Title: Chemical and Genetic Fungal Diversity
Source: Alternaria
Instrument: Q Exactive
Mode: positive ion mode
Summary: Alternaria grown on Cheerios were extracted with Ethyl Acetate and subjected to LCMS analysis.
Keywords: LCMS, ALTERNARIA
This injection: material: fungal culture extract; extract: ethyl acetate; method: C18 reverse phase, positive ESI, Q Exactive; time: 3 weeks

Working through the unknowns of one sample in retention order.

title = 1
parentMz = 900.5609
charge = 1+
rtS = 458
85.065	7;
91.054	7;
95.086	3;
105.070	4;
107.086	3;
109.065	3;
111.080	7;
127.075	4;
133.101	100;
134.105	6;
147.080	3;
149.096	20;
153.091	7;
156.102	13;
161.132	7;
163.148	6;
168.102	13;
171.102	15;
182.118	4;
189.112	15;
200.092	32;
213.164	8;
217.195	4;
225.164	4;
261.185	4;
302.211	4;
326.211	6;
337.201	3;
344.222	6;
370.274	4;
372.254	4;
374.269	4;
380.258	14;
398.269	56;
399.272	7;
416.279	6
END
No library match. No confident formula. By mass alone: 171.102 C9H15O3+, 163.148 C12H19+, 161.132 C12H17+, 156.102 C8H14NO2+, 149.096 C10H13O+, 133.101 C10H13+, 111.080 C7H11O+, 91.054 C7H7+, 85.065 C5H9O+.

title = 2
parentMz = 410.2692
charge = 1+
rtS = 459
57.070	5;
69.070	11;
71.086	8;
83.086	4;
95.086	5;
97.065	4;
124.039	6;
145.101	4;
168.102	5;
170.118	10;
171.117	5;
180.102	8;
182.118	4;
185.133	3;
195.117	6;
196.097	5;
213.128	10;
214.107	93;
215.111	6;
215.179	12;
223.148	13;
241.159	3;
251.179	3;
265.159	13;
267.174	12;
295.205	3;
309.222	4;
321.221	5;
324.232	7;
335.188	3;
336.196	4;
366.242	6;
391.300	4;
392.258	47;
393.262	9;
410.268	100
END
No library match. No confident formula. Mass differences fit H2O to 392.258. By mass alone: 171.117 C13H15+, 170.118 C9H16NO2+, 124.039 C6H6NO2+, 95.086 C7H11+, 71.086 C5H11+, 69.070 C5H9+.

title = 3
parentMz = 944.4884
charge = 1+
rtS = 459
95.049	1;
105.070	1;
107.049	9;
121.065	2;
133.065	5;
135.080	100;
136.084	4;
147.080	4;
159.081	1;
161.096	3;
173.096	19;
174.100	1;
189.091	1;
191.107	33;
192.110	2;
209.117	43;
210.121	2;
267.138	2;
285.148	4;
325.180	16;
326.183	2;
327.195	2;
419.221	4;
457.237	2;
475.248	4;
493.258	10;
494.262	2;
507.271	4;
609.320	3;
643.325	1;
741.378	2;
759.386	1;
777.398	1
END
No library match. No confident formula. By mass alone: 135.080 C9H11O+, 107.049 C7H7O+.

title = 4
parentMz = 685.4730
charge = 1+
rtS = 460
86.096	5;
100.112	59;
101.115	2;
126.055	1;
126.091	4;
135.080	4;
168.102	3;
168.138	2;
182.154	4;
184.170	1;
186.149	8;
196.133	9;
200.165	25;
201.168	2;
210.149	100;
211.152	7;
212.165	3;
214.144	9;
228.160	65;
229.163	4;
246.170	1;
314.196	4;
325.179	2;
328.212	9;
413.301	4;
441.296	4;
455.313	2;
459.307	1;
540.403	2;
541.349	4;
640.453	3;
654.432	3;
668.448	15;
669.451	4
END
C35H65N4O9+; most likely C35H61N3O9 as [M+NH4]+. No structure assigned. Class: Peptidomimetics.
Ranked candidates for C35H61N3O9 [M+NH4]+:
  10% Enniatin A1, CCC(C)C1C(=O)OC(C(C)C)C(=O)N(C)C(C(C)CC)C(=O)OC(C(C)C)C(=O)N(C)C(C(C)C)C(=O)OC(C(C)C)C(=O)N1C
  3% CCC(C)C1C(=O)OC(C(C)C)C(=O)N(C)C(CC(C)C)C(=O)OC(C(C)C)C(=O)N(C)C(C(C)C)C(=O)OC(C(C)C)C(=O)N1C
  87% not listed
Peak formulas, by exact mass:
  668.448 = C35H62N3O9+ (loss of NH3)
  541.349 = C28H49N2O8+ (loss of C7H16N2O)
  441.296 = C23H41N2O6+
  328.212 = C17H30NO5+
  314.196 = C16H28NO5+
  228.160 = C12H22NO3+
  214.144 = C11H20NO3+
  210.149 = C12H20NO2+
  200.165 = C11H22NO2+
  196.133 = C11H18NO2+
  186.149 = C10H20NO2+
  126.091 = C7H12NO+
  100.112 = C6H14N+
  86.096 = C5H12N+

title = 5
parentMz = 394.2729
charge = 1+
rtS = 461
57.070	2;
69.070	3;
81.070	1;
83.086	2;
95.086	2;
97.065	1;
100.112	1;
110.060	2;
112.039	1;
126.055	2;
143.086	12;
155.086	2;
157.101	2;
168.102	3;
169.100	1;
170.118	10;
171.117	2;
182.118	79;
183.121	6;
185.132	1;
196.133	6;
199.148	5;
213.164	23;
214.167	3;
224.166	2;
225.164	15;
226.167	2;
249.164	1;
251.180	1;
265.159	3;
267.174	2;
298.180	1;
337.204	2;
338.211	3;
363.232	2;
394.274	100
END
Best ion formula, uncertain: C26H36NO2+.
Peak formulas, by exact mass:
  394.274 = precursor
  225.164 = C17H21+ (loss of C9H15NO2)
  213.164 = C16H21+ (loss of C10H15NO2)
  199.148 = C15H19+ (loss of C11H17NO2)
  196.133 = C11H18NO2+ (loss of C15H18)
  182.118 = C10H16NO2+
  170.118 = C9H16NO2+
  143.086 = C11H11+

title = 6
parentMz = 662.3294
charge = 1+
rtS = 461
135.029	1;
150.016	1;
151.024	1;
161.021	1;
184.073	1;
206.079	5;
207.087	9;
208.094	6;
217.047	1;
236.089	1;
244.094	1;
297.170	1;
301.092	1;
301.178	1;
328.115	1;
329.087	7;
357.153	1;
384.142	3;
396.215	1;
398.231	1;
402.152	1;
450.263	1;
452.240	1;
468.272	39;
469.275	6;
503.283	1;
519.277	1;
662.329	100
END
Best ion formula, uncertain: C36H49NNaO9+. This ion alone may not settle the call.
Peak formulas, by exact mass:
  662.329 = precursor
  468.272 = C26H39NNaO5+ (loss of C10H10O4)
  384.142 = C19H23NNaO6+
  329.087 = C14H17O9+
  208.094 = C9H15NNaO3+
  207.087 = C8H15O6+
  206.079 = C9H13NNaO3+

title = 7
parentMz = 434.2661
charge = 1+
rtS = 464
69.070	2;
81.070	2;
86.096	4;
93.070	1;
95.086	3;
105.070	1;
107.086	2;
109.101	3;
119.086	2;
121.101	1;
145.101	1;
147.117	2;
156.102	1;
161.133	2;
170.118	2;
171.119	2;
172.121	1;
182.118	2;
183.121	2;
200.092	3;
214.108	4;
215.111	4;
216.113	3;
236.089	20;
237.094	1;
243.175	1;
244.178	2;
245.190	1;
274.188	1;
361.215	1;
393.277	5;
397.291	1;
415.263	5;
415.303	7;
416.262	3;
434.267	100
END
Composition C26H37NNaO3+; not identified further. This ion alone may not settle the call.

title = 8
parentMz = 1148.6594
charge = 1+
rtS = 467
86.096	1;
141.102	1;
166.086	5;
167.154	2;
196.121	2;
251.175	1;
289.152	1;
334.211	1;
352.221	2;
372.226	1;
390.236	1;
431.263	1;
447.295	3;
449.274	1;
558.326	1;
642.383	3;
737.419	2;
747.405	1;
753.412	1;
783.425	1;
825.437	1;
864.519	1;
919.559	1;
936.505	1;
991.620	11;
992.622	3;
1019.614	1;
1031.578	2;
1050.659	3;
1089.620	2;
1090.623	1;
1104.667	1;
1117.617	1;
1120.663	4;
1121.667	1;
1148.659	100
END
Best ion formula, uncertain: C57H91N9NaO14+. Class: Peptidomimetics.
Peak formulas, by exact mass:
  1148.659 = precursor
  1120.663 = C56H91N9NaO13+ (loss of CO)
  1117.617 = C56H86N8NaO14+ (loss of CH5N)
  1104.667 = C56H91N9NaO12+ (loss of CO2)
  1019.614 = C52H84N8NaO11+ (loss of C5H7NO3)
  251.175 = C14H23N2O2+
  196.121 = C10H16N2O2+•
  167.154 = C10H19N2+
  166.086 = C9H12NO2+
  141.102 = C7H13N2O+
  86.096 = C5H12N+

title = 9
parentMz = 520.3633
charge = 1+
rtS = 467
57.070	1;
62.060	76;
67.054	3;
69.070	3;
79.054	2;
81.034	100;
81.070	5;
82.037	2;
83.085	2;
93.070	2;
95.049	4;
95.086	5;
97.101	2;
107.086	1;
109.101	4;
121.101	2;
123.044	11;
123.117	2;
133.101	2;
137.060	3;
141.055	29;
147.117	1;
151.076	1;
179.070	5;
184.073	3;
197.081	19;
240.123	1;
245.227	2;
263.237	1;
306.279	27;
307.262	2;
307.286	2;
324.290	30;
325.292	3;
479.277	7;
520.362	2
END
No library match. Tentative formulas, best first: C30H50NO6+ (91% of fragment height). If C30H50NO6+: main product ions: 324.290 C20H38NO2+, 306.279 C20H36NO+, 197.081 C10H13O4+, 179.070 C10H11O3+, 141.055 C7H9O3+, 123.044 C7H7O2+, 95.086 C7H11+, 81.070 C6H9+, 81.034 C5H5O+, 62.060 C2H8NO+.

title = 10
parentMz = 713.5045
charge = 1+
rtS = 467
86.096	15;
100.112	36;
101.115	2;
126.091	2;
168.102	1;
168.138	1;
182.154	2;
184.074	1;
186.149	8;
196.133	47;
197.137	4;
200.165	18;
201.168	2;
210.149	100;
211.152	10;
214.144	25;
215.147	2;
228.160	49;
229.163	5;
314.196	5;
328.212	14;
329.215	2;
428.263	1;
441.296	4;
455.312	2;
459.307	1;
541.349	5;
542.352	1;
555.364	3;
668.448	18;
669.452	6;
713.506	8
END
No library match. No confident formula. Mass differences fit C2H7N to 668.448. By mass alone: 100.112 C6H14N+, 86.096 C5H12N+.

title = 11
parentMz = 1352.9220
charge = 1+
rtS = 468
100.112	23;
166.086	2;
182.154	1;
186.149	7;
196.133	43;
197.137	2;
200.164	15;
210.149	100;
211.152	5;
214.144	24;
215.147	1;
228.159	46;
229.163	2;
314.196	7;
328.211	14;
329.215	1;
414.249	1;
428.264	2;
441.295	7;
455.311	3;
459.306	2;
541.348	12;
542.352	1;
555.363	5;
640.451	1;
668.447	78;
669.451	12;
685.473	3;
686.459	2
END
Tentatively CCC(C)C1C(=O)OC(C(C)C)C(=O)N(C)C(CC(C)C)C(=O)OC(C(C)C)C(=O)N(C)C(C(C)C)C(=O)OC(C(C)C)C(=O)N1C or a related isomer (C35H61N3O9, [2M+NH4]+). Class: Peptidomimetics. This ion alone may not settle the call.
Peak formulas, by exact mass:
  441.295 = C23H41N2O6+
  328.211 = C17H30NO5+
  314.196 = C16H28NO5+
  228.159 = C12H22NO3+
  214.144 = C11H20NO3+
  210.149 = C12H20NO2+
  200.164 = C11H22NO2+
  196.133 = C11H18NO2+
  186.149 = C10H20NO2+
  100.112 = C6H14N+

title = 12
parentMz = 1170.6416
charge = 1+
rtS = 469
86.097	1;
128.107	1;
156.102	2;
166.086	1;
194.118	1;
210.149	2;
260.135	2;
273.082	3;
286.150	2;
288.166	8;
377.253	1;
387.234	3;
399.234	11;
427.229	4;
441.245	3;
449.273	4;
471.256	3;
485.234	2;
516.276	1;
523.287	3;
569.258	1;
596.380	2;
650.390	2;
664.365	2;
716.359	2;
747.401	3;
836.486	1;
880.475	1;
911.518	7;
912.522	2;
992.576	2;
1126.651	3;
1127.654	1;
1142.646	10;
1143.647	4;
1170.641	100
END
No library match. No confident formula. Mass differences fit CO to 1142.646, CO2 to 1126.651. By mass alone: 156.102 C8H14NO2+, 128.107 C7H14NO+, 86.097 C5H12N+.

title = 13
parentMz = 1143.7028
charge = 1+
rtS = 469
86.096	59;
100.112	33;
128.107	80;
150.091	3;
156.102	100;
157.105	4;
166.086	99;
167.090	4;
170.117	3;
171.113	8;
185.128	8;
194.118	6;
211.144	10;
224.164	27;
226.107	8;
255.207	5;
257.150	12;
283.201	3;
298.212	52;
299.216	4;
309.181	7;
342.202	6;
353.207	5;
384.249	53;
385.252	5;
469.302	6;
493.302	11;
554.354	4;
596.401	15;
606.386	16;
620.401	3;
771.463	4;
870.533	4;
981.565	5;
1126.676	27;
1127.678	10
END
Tentatively SDZ 90-215, CCC(C)C1C(=O)N(C)C(C(C)CC)C(=O)NCC(=O)N(C)C(C(C)C)C(=O)NC(Cc2ccc(OC)cc2)C(=O)OC(C)C(=O)N2CCCCC2C(=O)N(C)C(C(C)C)C(=O)NC(C(C)C)C(=O)N(C)C(CC(=O)O)C(=O)N1C or a related isomer (C57H91N9O14, [M+NH4]+). Class: Peptidomimetics.
Ranked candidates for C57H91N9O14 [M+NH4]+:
  38% SDZ 90-215, CCC(C)C1C(=O)N(C)C(C(C)CC)C(=O)NCC(=O)N(C)C(C(C)C)C(=O)NC(Cc2ccc(OC)cc2)C(=O)OC(C)C(=O)N2CCCCC2C(=O)N(C)C(C(C)C)C(=O)NC(C(C)C)C(=O)N(C)C(CC(=O)O)C(=O)N1C
  62% not listed
Peak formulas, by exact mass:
  1126.676 = C57H92N9O14+ (loss of NH3)
  384.249 = C19H34N3O5+
  353.207 = C18H29N2O5+
  342.202 = C16H28N3O5+
  309.181 = C16H25N2O4+
  298.212 = C15H28N3O3+
  257.150 = C12H21N2O4+
  255.207 = C14H27N2O2+
  226.107 = C11H16NO4+
  224.164 = C13H22NO2+
  211.144 = C11H19N2O2+
  194.118 = C11H16NO2+
  185.128 = C9H17N2O2+
  171.113 = C8H15N2O2+
  166.086 = C9H12NO2+
  156.102 = C8H14NO2+
  128.107 = C7H14NO+
  100.112 = C6H14N+
  86.096 = C5H12N+

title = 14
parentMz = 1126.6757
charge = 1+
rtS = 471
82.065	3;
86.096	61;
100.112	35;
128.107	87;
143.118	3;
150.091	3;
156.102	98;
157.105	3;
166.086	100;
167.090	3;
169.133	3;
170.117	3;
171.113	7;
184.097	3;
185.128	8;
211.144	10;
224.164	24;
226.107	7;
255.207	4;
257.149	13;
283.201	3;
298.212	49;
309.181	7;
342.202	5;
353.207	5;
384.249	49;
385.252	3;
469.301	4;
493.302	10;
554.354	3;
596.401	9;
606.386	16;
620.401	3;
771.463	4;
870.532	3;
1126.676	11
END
Tentatively SDZ 90-215, CCC(C)C1C(=O)N(C)C(C(C)CC)C(=O)NCC(=O)N(C)C(C(C)C)C(=O)NC(Cc2ccc(OC)cc2)C(=O)OC(C)C(=O)N2CCCCC2C(=O)N(C)C(C(C)C)C(=O)NC(C(C)C)C(=O)N(C)C(CC(=O)O)C(=O)N1C or a related isomer (C57H91N9O14, [M+H]+). Class: Peptidomimetics.
Ranked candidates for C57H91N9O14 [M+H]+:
  39% SDZ 90-215, CCC(C)C1C(=O)N(C)C(C(C)CC)C(=O)NCC(=O)N(C)C(C(C)C)C(=O)NC(Cc2ccc(OC)cc2)C(=O)OC(C)C(=O)N2CCCCC2C(=O)N(C)C(C(C)C)C(=O)NC(C(C)C)C(=O)N(C)C(CC(=O)O)C(=O)N1C
  61% not listed
Peak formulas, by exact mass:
  1126.676 = precursor
  384.249 = C19H34N3O5+
  353.207 = C18H29N2O5+
  342.202 = C16H28N3O5+
  309.181 = C16H25N2O4+
  298.212 = C15H28N3O3+
  257.149 = C12H21N2O4+
  255.207 = C14H27N2O2+
  226.107 = C11H16NO4+
  224.164 = C13H22NO2+
  211.144 = C11H19N2O2+
  185.128 = C9H17N2O2+
  171.113 = C8H15N2O2+
  166.086 = C9H12NO2+
  156.102 = C8H14NO2+
  128.107 = C7H14NO+
  100.112 = C6H14N+
  86.096 = C5H12N+

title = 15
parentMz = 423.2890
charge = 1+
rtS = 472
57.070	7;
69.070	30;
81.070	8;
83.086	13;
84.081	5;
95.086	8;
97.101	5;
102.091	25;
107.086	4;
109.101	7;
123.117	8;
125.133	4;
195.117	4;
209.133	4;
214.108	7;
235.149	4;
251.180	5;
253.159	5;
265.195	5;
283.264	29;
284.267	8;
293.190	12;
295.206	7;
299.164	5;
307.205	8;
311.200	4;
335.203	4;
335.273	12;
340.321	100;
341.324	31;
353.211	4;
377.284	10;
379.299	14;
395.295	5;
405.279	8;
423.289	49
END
Best ion formula, uncertain: C28H39O3+. This scan alone may not settle the call.

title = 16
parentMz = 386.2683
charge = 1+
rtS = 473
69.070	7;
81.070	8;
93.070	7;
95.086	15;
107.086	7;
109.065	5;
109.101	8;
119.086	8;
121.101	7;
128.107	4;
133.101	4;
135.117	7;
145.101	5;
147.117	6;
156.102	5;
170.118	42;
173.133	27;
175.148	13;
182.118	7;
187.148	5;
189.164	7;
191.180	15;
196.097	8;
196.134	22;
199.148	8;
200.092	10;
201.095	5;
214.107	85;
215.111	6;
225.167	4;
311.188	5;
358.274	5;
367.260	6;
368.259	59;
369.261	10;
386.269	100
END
C24H36NO3+; most likely C24H35NO3 as [M+H]+. No structure assigned.
Peak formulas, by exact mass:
  386.269 = precursor
  368.259 = C24H34NO2+ (loss of H2O)
  358.274 = C23H36NO2+ (loss of CO)
  199.148 = C15H19+ (loss of C9H17NO3)
  196.134 = C11H18NO2+ (loss of C13H18O)
  196.097 = C10H14NO3+ (loss of C14H22)
  191.180 = C14H23+ (loss of C10H13NO3)
  189.164 = C14H21+ (loss of C10H15NO3)
  187.148 = C14H19+ (loss of C10H17NO3)
  182.118 = C10H16NO2+
  175.148 = C13H19+
  173.133 = C13H17+
  170.118 = C9H16NO2+
  156.102 = C8H14NO2+
  147.117 = C11H15+
  145.101 = C11H13+
  135.117 = C10H15+
  133.101 = C10H13+
  128.107 = C7H14NO+
  121.101 = C9H13+
  119.086 = C9H11+
  109.101 = C8H13+
  109.065 = C7H9O+
  107.086 = C8H11+
  95.086 = C7H11+
  93.070 = C7H9+
  81.070 = C6H9+
  69.070 = C5H9+
